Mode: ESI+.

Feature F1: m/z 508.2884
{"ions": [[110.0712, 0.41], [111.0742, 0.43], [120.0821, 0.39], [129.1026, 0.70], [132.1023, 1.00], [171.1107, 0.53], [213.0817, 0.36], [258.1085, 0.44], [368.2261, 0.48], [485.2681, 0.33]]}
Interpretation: Fragments with one fitting formula: 132.1023 C6H14NO2+, 129.1026 C6H13N2O+. No formula scored well. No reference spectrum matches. RT = 4.0 min

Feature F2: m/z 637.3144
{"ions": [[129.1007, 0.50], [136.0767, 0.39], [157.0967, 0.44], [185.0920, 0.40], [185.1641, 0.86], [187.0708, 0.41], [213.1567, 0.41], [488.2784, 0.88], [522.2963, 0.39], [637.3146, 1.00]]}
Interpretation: Likely formula C27H46N6O10 ([M+Na]+, ion C27H46N6NaO10+). Another ion of the same compound would help confirm this. (p = 0.80). RT = 4.0 min

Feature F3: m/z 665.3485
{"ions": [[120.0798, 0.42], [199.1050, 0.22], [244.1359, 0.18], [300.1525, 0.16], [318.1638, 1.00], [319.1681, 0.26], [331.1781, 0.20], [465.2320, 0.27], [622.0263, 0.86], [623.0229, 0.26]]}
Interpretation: Likely formula C31H48N6O10 ([M+H]+, ion C31H49N6O10+). Class: Polypeptides. A better scan would help confirm this. (p = 0.89). RT = 4.0 min

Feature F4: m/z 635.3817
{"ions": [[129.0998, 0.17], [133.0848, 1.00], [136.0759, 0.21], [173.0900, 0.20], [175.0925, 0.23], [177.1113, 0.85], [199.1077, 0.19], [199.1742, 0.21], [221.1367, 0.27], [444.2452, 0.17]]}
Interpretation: Tentative composition C28H59O15+. A better scan would help confirm this. Much of the strong signal is not assigned to this ion. RT = 4.0 min

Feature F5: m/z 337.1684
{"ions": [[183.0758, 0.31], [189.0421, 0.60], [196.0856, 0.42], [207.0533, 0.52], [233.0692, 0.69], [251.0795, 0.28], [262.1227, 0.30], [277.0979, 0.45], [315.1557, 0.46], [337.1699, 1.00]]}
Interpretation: Likely calcium adduct ion: CaC17H29O4+. (p = 0.61). RT = 4.1 min

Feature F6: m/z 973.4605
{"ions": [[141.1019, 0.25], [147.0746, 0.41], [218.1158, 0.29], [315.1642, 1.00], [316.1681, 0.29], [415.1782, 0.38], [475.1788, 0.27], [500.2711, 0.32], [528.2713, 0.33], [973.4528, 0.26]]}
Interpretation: Fragments with one fitting formula: 147.0746 C5H11N2O3+. No formula scored well. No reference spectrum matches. RT = 4.1 min

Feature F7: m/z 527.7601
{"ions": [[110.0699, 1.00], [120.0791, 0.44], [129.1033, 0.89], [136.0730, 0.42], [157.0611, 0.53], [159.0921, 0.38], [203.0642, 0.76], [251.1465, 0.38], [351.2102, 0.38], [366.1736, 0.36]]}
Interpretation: No formula scored well. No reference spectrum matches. RT = 4.1 min

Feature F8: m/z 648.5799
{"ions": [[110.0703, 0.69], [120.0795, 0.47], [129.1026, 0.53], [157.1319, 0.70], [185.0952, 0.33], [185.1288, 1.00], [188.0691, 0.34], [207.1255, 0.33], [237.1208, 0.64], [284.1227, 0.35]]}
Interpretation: Fragments with one fitting formula: 129.1026 C6H13N2O+. No formula scored well. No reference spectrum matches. RT = 4.2 min

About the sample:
Organism or sample type: Homo sapiens
MS platform: maXis
Sample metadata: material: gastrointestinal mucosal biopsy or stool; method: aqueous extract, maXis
Study: Human dataset
